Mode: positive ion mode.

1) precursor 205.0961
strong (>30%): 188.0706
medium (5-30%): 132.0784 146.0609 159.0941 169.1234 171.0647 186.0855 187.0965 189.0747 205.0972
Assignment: Precursor loses NH3 to 188.0706. Ion C11H13N2O2+, likely [M+H]+ of C11H12N2O2; structure open. A better scan would help confirm this. Observed at 1.2 min.
Structure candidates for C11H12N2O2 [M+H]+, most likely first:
Tryptophan, NC(Cc1c[nH]c2ccccc12)C(=O)O: 0.20
2-(1H-indol-3-ylmethylamino)acetic acid, O=C(O)CNCc1c[nH]c2ccccc12: 0.03
not listed: 0.77

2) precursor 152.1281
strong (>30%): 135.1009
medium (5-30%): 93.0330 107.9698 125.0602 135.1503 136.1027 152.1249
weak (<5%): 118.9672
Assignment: Precursor loses NH3 to 135.1009. Best ion formula, uncertain: C6H18NO3+. Observed at 1.1 min.

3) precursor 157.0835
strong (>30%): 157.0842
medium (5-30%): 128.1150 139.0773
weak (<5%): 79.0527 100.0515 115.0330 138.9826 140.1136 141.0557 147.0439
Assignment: The ion is C6H14NaO3+. This ion alone may not settle the call. Observed at 1.2 min.

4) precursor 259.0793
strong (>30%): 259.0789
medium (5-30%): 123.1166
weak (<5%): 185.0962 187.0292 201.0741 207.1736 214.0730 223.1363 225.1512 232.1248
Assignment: No confident match or formula. Observed at 1.3 min.

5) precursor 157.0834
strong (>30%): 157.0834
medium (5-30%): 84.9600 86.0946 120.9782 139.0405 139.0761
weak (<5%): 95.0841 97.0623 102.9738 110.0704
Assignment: Precursor loses C2H4O2 to 97.0623. Observed at 1.2 min.

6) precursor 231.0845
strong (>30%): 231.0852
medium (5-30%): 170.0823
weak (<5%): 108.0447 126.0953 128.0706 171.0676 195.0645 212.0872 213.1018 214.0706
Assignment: Precursor loses 2 H2O to 195.0645. Best ion formula, uncertain: C8H16NaO6+. This ion alone may not settle the call. Observed at 0.8 min.

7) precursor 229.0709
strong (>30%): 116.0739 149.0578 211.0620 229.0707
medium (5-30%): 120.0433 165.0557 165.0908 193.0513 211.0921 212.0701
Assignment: Precursor loses CH2O2 + H2O to 165.0557. Best ion formula, uncertain: C10H13O6+. A better scan would help confirm this. Observed at 1.7 min.

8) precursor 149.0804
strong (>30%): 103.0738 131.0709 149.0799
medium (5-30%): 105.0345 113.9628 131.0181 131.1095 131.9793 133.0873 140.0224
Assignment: Precursor loses H2O to 131.0709, CH2O2 to 103.0738. The ion is C6H13O4+. A better scan would help confirm this. Observed at 0.8 min.

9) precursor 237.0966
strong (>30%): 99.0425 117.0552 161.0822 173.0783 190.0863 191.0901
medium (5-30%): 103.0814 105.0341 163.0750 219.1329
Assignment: Precursor loses CH2O2 to 191.0901. Best ion formula, uncertain: C9H17O7+. Observed at 1.7 min.

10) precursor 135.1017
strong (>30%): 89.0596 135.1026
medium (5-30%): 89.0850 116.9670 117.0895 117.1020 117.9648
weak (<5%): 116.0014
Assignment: Precursor loses C2H6O to 89.0596. Ion C6H15O3+, likely [M+H]+ of C6H14O3; structure open. Observed at 1.1 min.

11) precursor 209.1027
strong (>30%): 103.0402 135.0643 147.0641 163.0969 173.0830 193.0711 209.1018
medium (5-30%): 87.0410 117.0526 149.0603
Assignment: Precursor loses CH2O2 to 163.0969. Best ion formula, uncertain: C8H17O6+. A better scan would help confirm this. Observed at 0.8 min.

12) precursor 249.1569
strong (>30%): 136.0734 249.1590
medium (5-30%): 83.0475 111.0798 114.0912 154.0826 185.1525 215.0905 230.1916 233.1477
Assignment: Best ion formula, uncertain: C12H22N2NaO2+. Observed at 1.4 min.

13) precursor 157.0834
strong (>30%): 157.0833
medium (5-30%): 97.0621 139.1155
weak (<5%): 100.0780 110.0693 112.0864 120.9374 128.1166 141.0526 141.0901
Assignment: Precursor loses C2H4O2 to 97.0621. Best ion formula, uncertain: C6H14NaO3+. Observed at 1.1 min.

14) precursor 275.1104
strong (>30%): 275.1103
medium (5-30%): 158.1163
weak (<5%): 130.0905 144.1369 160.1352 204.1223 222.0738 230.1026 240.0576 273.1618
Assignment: Unassigned. Observed at 1.5 min.

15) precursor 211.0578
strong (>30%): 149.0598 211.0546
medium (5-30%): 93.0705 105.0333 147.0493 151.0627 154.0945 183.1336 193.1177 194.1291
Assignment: Unknown. Observed at 1.6 min.

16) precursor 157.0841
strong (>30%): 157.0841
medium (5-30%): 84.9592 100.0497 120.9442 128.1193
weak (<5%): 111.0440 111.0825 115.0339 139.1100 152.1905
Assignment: Best ion formula, uncertain: C6H14NaO3+. This ion alone may not settle the call. Observed at 1.2 min.

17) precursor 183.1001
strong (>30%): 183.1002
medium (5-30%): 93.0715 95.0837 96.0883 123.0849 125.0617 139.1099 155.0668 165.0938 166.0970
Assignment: Precursor loses CO2 to 139.1099. The ion is C10H15O3+. A better scan would help confirm this. Observed at 1.0 min.

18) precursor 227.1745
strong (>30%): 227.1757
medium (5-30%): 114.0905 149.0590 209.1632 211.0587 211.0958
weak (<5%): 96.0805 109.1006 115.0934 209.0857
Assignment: Precursor loses H2O to 209.1632. Best ion formula, uncertain: C12H23N2O2+. Observed at 1.5 min.

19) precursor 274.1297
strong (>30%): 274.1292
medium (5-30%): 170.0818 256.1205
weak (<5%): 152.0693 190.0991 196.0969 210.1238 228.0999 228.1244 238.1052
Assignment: Precursor loses H2O to 256.1205, CH2O2 to 228.1244. Observed at 0.8 min.

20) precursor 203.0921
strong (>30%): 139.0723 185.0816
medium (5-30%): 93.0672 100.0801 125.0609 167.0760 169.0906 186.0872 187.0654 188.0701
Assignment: Precursor loses H2O to 185.0816. Best ion formula, uncertain: C9H15O5+. A better scan would help confirm this. Much of the strong signal is not assigned to this ion. Observed at 1.5 min.

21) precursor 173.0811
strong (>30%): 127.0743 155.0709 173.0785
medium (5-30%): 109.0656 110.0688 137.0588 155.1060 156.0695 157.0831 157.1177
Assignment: Precursor loses H2O to 155.0709, CH2O2 + H2O to 109.0656. By mass alone: 155.0709 C8H11O3+, 109.0656 C7H9O+. Tentative formulas, best first: C8H13O4+ 0.92. If right, neutral C8H12O4, [M+H]+. Observed at 0.9 min.

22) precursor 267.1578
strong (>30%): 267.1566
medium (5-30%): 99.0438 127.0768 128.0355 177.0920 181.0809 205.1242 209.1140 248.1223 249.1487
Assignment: Best ion formula, uncertain: C15H23O4+. Observed at 1.1 min.

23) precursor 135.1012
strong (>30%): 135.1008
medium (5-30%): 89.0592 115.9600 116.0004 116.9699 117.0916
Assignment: Precursor loses H2O to 117.0916, C2H6O to 89.0592. Ion C6H15O3+, likely [M+H]+ of C6H14O3; structure open. Observed at 1.1 min.

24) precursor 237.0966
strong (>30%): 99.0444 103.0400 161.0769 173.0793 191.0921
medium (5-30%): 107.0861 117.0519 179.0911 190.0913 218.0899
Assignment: Precursor loses CH2O2 to 191.0921. By mass alone: 107.0861 C8H11+. Observed at 1.6 min.

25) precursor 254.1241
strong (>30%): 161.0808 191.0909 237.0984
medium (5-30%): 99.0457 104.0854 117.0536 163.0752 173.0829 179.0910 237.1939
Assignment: Precursor loses NH3 to 237.0984, C2H5NO2 to 179.0910. By mass alone: 117.0536 C5H9O3+. Tentative formulas, best first: C9H20NO7+ 0.59. Observed at 1.3 min.

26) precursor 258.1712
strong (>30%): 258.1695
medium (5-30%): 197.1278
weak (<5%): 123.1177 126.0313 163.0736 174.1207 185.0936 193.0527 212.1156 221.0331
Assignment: Best ion formula, uncertain: C13H24NO4+. A better scan would help confirm this. Observed at 1.2 min.

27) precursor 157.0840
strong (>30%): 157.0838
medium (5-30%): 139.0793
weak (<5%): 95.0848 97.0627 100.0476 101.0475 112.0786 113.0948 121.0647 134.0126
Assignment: Precursor loses CO2 to 113.0948, C2H4O2 to 97.0627. The ion is C6H14NaO3+. This ion alone may not settle the call. Observed at 1.1 min.

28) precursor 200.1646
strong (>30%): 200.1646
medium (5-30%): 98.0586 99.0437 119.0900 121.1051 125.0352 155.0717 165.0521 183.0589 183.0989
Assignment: Best ion formula, uncertain: C11H22NO2+. Observed at 1.1 min.

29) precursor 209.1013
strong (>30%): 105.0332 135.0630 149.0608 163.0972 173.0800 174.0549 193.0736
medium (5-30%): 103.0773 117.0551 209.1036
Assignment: Precursor loses 2 H2O to 173.0800. The ion is C8H17O6+. Observed at 0.8 min.

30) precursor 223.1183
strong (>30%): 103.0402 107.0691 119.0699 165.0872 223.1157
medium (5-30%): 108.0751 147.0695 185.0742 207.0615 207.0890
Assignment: Best ion formula, uncertain: C9H19O6+. A better scan would help confirm this. Observed at 1.6 min.

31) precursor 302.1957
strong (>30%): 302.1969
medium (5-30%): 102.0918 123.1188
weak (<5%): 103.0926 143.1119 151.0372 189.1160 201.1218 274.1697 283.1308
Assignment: By mass alone: 102.0918 C5H12NO+. Observed at 1.0 min.

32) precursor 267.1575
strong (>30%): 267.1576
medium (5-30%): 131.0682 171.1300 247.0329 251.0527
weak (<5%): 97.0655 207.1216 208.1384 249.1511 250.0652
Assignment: Best ion formula, uncertain: C15H23O4+. A better scan would help confirm this. Observed at 1.2 min.

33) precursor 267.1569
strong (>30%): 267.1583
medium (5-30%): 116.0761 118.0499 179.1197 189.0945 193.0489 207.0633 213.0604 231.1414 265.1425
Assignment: Best ion formula, uncertain: C15H23O4+. A better scan would help confirm this. Observed at 1.2 min.

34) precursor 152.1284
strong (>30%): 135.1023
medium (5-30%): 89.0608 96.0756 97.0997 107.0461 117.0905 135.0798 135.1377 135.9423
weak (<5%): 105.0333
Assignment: Precursor loses NH3 to 135.1023. Best ion formula, uncertain: C6H18NO3+. Observed at 1.2 min.

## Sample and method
Mass spectrometer: maXis
Sample: run type: blank
Data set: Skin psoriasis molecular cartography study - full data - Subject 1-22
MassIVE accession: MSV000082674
